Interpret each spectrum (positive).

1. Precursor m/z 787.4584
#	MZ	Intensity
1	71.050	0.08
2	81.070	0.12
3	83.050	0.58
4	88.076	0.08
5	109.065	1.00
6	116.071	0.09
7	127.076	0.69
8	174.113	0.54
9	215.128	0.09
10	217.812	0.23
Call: C39H67N2O14+; most likely C39H66N2O14 as [M+H]+. No structure assigned. Confidence 0.83. tR 354 s.

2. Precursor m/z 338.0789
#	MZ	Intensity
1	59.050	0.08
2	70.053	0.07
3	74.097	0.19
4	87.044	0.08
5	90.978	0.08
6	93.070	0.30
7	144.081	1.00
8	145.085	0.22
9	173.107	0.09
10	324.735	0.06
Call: [M+K]+ of C17H17NO4, probably Bz-RS-ISer(3-Ph)-Ome, COC(=O)C(O)C(NC(=O)c1ccccc1)c1ccccc1. Likely class: Benzene and substituted derivatives. This ion alone may not settle the call. Confidence 0.72. tR 376 s.

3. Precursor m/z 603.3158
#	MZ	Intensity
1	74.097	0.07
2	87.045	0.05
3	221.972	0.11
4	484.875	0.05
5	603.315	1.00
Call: The ion is C32H44N4NaO6+. This ion alone may not settle the call. tR 385 s.

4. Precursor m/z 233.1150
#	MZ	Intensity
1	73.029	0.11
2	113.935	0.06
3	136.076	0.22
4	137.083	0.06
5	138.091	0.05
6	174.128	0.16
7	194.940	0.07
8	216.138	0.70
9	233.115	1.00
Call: The ion is C12H18NaO3+. This ion alone may not settle the call. tR 365 s.

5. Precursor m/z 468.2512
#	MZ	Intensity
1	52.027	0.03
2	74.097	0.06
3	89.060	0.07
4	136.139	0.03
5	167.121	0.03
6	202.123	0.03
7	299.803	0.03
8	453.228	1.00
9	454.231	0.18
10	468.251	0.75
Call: C29H35NNaO3+; most likely C29H35NO3 as [M+Na]+. No structure assigned. This ion alone may not settle the call. Confidence 0.71. tR 318 s.

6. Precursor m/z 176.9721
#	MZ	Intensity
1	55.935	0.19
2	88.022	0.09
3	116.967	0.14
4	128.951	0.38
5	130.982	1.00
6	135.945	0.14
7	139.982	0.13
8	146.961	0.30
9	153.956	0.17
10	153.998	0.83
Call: Reads as inorganic or metal-containing ion. Confidence 0.80. tR 390 s.

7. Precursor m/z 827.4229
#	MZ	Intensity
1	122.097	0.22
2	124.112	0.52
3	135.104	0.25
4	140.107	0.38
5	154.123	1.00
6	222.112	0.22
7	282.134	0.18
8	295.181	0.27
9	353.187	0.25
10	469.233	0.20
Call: C46H59N4O10+; most likely C46H58N4O10 as [M+H]+. No structure assigned. Confidence 0.86. tR 322 s.
Ranked candidates for C46H58N4O10 [M+H]+: 10% CCC1(O)CC2CN(CCc3c([nH]c4ccccc34)C(C(=O)OC)(c3cc4c(cc3OC)N(C)C3C(O)(C(=O)OC)C(OC(C)=O)C5(CC)C=CC[N+]6([O-])CCC43C56)C2)C1 | 7% CCC1(O)CC2CC(C(=O)OC)(c3cc4c(cc3OC)N(C)C3C(O)(C(=O)OC)C(OC(C)=O)C5(CC)C=CCN6CCC43C65)c3[nH]c4ccccc4c3CC[N+]([O-])(C2)C1 | 7% CCC1(O)CC2CN(CCc3c([nH]c4ccccc34)C(C(=O)OC)(c3cc4c(cc3OC)N(C)C3C(O)(C(=O)OC)C(OC(=O)CO)C5(CC)C=CCN6CCC43C65)C2)C1 | 76% none of these

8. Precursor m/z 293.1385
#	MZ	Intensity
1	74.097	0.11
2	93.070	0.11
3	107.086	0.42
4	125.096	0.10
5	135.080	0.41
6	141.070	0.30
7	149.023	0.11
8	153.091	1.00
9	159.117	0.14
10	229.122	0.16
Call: Neutral losses: CH2O2 + H2O to 229.122. C16H21O5+; most likely C16H20O5 as [M+H]+. No structure assigned. Confidence 0.89. tR 333 s.

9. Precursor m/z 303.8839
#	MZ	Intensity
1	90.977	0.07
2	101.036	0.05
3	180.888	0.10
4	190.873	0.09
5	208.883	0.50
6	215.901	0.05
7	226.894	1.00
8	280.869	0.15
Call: Reads as inorganic or metal-containing ion. Confidence 0.80. tR 326 s.

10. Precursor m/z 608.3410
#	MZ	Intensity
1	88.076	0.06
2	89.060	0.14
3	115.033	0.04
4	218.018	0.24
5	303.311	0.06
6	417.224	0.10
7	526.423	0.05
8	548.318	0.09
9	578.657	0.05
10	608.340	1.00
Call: By mass alone: 89.060 C4H9O2+, 88.076 C4H10NO+. Possible markers: 89.060 (polyethylene glycol unit). Formula: undetermined. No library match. tR 297 s.

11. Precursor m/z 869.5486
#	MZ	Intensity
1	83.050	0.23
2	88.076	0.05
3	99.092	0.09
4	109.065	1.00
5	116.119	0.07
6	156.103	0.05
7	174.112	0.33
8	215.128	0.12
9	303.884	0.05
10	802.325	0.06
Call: By mass alone: 174.112 C8H16NO3+, 109.065 C7H9O+, 83.050 C5H7O+. Formula: undetermined. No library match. tR 301 s.

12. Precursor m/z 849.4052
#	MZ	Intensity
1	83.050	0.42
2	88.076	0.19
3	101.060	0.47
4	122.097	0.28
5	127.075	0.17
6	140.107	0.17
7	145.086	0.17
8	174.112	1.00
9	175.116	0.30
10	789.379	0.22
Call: C46H58N4NaO10+; most likely C46H58N4O10 as [M+Na]+. No structure assigned. This ion alone may not settle the call. Confidence 0.79. tR 319 s.

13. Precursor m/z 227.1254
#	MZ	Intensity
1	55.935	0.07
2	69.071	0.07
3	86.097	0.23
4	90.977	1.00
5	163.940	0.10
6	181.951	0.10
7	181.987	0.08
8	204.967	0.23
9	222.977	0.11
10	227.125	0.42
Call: Reads as inorganic or metal-containing ion. A better scan would help confirm this. Confidence 0.78. tR 382 s.

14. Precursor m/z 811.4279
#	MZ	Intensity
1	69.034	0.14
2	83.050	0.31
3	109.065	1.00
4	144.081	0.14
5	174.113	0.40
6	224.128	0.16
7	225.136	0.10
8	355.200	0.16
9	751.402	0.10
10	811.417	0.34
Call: Ion formula probably C46H59N4O9+. Confidence 0.60. tR 360 s.
Ranked candidates for C46H58N4O9 [M+H]+: 30% vinblastine, CCC1(O)CC2CN(CCc3c([nH]c4ccccc34)C(C(=O)OC)(c3cc4c(cc3OC)N(C)C3C(O)(C(=O)OC)C(OC(C)=O)C5(CC)C=CCN6CCC43C65)C2)C1 | 5% Vinrosidine, CCC1CN2CCc3c([nH]c4ccccc34)C(C(=O)OC)(c3cc4c(cc3OC)N(C)C3C(O)(C(=O)OC)C(OC(C)=O)C5(CC)C=CCN6CCC43C65)CC(C2)C1O | 65% none of these

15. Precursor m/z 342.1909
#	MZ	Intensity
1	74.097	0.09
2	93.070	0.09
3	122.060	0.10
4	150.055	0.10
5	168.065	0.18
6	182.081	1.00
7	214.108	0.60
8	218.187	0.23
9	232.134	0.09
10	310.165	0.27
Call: Neutral losses: CH4O to 310.165. C17H28NO6+; most likely C17H27NO6 as [M+H]+. No structure assigned. Confidence 0.85. tR 280 s.

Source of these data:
Mass spectrometer: Q Exactive HF
Preparation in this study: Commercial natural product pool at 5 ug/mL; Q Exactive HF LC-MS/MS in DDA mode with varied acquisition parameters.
Method: DDA, isolation window setting 2
Dose: 5 ug/mL
Material: commercial natural products pool
Dataset: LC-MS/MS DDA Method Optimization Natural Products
